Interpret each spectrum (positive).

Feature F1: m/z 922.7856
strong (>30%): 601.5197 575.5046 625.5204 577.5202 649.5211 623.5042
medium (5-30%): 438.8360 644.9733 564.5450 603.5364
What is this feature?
Composition C59H104NO6+; not identified further. Observed at 17.3 min.

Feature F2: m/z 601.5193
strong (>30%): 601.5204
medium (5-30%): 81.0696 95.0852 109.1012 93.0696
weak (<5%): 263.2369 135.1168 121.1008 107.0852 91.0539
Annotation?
C39H69O4+; most likely C39H70O5 as [M+H-H2O]+. No structure assigned. Likely class: Glycerolipids. (p = 0.89). Observed at 17.4 min.
Peaks: 81.0696 C6H9+; 91.0539 C7H7+; 93.0696 C7H9+; 95.0852 C7H11+; 107.0852 C8H11+; 109.1012 C8H13+; 121.1008 C9H13+; 135.1168 C10H15+; 263.2369 C18H31O+; 601.5204 C39H69O4+ precursor

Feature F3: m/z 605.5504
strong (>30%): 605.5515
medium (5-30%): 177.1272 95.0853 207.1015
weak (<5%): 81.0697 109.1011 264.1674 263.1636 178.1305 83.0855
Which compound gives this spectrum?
Tentative composition C39H73O4+. (p = 0.65). Observed at 17.4 min.
Peaks: 81.0697 C6H9+; 83.0855 C6H11+; 95.0853 C7H11+; 109.1011 C8H13+; 177.1272 C12H17O+; 207.1015 C12H15O3+; 263.1636 C16H23O3+; 605.5515 C39H73O4+ precursor

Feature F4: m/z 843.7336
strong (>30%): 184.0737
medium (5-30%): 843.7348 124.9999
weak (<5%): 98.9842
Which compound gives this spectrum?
Lipid SM 44:1;O2 (C49H99N2O6P, [M+H]+); chains and positions are not fixed. This scan alone may not settle the call. (p = 0.92). Observed at 17.5 min.
Peaks: 124.9999 C2H6O4P+; 184.0737 C5H15NO4P+; 843.7348 C49H100N2O6P+ precursor

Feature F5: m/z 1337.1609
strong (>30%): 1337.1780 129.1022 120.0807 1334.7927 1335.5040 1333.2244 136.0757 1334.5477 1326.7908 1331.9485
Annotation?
Low-mass fragments fit 136.0757 C8H10NO+, 129.1022 C6H13N2O+, 120.0807 C8H10N+. Formula: undetermined. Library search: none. Observed at 17.6 min.

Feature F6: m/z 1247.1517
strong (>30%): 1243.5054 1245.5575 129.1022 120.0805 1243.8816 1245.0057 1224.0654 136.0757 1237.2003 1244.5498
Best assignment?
Low-mass fragments fit 136.0757 C8H10NO+, 129.1022 C6H13N2O+, 120.0805 C8H10N+. Formula: undetermined. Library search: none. Observed at 17.7 min.

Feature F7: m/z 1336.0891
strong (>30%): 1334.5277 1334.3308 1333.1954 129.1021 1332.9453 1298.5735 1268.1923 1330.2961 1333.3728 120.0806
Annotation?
Low-mass fragments fit 129.1021 C6H13N2O+, 120.0806 C8H10N+. Formula: undetermined. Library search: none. Observed at 17.7 min.

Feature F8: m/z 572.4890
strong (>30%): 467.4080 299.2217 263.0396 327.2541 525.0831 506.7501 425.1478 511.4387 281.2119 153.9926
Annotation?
Tentative composition C33H66NO6+. Observed at 18.0 min.

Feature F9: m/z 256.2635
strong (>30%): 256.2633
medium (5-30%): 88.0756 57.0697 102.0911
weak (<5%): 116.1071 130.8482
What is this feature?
Tentatively Palmitamide, CCCCCCCCCCCCCCCC(N)=O or a related isomer (C16H33NO, [M+H]+). (p = 0.53). Observed at 18.6 min.
Peaks: 57.0697 C4H9+ loss of C12H25NO; 88.0756 C4H10NO+ loss of C12H24; 102.0911 C5H12NO+ loss of C11H22; 116.1071 C6H14NO+ loss of C10H20; 256.2633 C16H34NO+ precursor
Ranked candidates for C16H33NO [M+H]+: Palmitamide, CCCCCCCCCCCCCCCC(N)=O: 0.37; not listed: 0.63

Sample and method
Mass spectrometer: Orbitrap Fusion Lumos
Study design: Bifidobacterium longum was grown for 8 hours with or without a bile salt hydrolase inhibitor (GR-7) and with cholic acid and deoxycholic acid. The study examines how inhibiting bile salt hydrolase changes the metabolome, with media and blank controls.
Sample: method: C18 reverse phase, positive ESI, Orbitrap Fusion Lumos; run type: blank
Title: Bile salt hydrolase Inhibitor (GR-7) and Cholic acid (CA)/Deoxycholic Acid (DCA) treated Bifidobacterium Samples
Tags: Bifidobacterium, Bile Acids, GR-7
Accession: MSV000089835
